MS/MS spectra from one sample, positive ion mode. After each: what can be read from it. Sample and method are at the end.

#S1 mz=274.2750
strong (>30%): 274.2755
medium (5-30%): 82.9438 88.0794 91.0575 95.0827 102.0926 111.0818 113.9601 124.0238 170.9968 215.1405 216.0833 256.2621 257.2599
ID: Best ion formula, uncertain: C16H36NO2+. Elutes at 5.6 min.

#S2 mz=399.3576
strong (>30%): 296.2944 [C19H38NO+] 297.2985
medium (5-30%): 102.0523 128.0744 159.1113 [C7H15N2O2+] 184.0885 209.1183 [C12H17O3+] 225.0488 296.3609 298.3036 305.0815 349.2757 357.1510
weak (<5%): 95.0788
ID: C23H47N2O3+; most likely C23H46N2O3 as [M+H]+. No structure assigned. Likely class: Carboxylic acids and derivatives. Elutes at 6.7 min.
Structure candidates for C23H46N2O3 [M+H]+, most likely first: pendecamaine, CCCCCCCCCCCCCCCC(=O)NCCC[N+](C)(C)CC(=O)[O-], p=50%; none of these, p=50%

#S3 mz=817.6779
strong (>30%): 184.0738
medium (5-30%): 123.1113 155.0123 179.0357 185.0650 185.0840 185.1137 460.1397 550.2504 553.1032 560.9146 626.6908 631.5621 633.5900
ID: A weak lead: PC O-38:2, C46H90NO7P, [M+NH4]+. Elutes at 6.8 min.

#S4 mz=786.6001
strong (>30%): 184.0751
medium (5-30%): 151.1922 185.0760 244.8622 245.1733 [C13H25O4+] 287.1383 [C14H24O4P+] 293.2097 [C18H29O3+] 306.8580 337.2691 379.3186 [C24H43O3+] 389.2083 551.4996 [C35H67O4+] 605.5447 786.5908 [C44H85NO8P+ precursor]
ID: Best ion formula, uncertain: C44H85NO8P+. Likely class: Glycerophospholipids. Elutes at 7.2 min.

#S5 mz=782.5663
strong (>30%): 184.0748
medium (5-30%): 135.1201 146.9828 [C4H4O4P+] 216.9400 227.2098 271.0630 341.3042 [C21H41O3+] 354.1927 461.1286 461.2566 [C22H40NO7P+•] 537.1044 599.4966 696.7985 724.5158
ID: A weak lead: PC 36:4, C44H80NO8P, [M+H]+. Elutes at 7.2 min.

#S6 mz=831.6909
strong (>30%): 184.0730
medium (5-30%): 104.1056 [C5H14NO+] 184.1061 184.9672 185.0770 262.9040 321.1870 339.1517 425.1850 505.2501 519.3734 543.2397 560.5931 577.5312
ID: Best ion formula, uncertain: C47H96N2O7P+. This scan alone may not settle the call. Elutes at 7.3 min.

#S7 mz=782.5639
strong (>30%): 184.0720
medium (5-30%): 78.9892 98.0637 147.0125 177.1176 185.0807 [C9H13O4+] 335.2319 335.2610 [C24H33N+•] 424.3417 467.4942 473.2714 597.4875 617.6363 782.5614 [C42H82NNaO8P+ precursor]
ID: Best ion formula, uncertain: C42H82NNaO8P+. Another ion of the same compound would help confirm this. Elutes at 7.6 min.

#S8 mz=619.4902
strong (>30%): 321.2420 [C20H33O3+]
medium (5-30%): 319.2248 [C20H31O3+] 322.2450 323.2237 [C19H31O4+]
weak (<5%): 227.1983 228.1191 291.1173 296.8981 317.1171 321.3232 323.1859 [C18H27O5+] 323.2540 333.2116 344.3267
ID: Best ion formula, uncertain: C38H67O6+. This scan alone may not settle the call. Elutes at 7.8 min.

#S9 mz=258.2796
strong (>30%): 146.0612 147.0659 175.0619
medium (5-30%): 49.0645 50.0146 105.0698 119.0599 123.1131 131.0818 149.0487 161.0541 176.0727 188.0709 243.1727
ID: Best ion formula, uncertain: C16H36NO+. Much of the strong signal is not assigned to this ion. Elutes at 8.0 min.

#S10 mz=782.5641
strong (>30%): 184.0740
medium (5-30%): 125.0059 146.9807 [C2H5NaO4P+] 185.0745 195.0003 263.2329 [C16H32NaO+] 399.1895 403.8579 577.5007 599.4957 721.4742 722.4832 724.5090 782.5668 [C42H82NNaO8P+ precursor]
ID: Best ion formula, uncertain: C42H82NNaO8P+. Likely class: Glycerophospholipids. Elutes at 8.1 min.

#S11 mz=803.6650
strong (>30%): 184.0735
medium (5-30%): 125.0042 164.9221 174.0725 185.0739 186.0761 418.8071 423.2735 504.2594 507.3217 [C24H48N2O7P+] 603.5280 661.6122 663.6094 801.6712
ID: Best ion formula, uncertain: C45H92N2O7P+. Elutes at 8.2 min.

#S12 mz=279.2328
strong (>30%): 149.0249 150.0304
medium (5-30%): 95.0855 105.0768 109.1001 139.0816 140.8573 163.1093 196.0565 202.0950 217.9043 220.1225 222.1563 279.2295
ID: Small ions: 95.0855 C7H11+. No formula scored well. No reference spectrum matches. Elutes at 8.4 min.

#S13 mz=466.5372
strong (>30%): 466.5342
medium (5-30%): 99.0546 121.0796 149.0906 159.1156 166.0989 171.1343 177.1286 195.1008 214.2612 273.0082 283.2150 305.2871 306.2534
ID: Best ion formula, uncertain: C32H68N+. This scan alone may not settle the call. Elutes at 8.6 min.

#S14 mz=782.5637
strong (>30%): 184.0735
medium (5-30%): 598.4843 723.4875 780.5461 782.5671 [C44H81NO8P+ precursor]
weak (<5%): 90.0849 129.8282 185.0760 188.1602 286.0377 454.5144 526.3323 [C28H49NO6P+] 639.5620 641.6014
ID: A weak lead: PC 36:4, C44H80NO8P, [M+H]+. Elutes at 8.7 min.

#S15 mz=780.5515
strong (>30%): 184.0740
medium (5-30%): 99.1316 146.9814 184.1115 [C13H14N+] 185.0774 186.0750 [C8H12NO4+] 440.4831 [C29H62NO+] 445.3109 494.5624 [C34H72N+] 599.5015 [C39H67O4+] 721.4802 [C41H70O8P+] 722.4871 [C41H71O8P+•] 724.4850 [C40H71NO8P+] 780.5439 [C44H79NO8P+ precursor]
ID: Probably PC 36:5, C44H78NO8P, as [M+H]+. Elutes at 8.7 min.

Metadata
MS platform: maXis
Run type: blank
Study: Bicarbonate and Pseudomonas 3D
MassIVE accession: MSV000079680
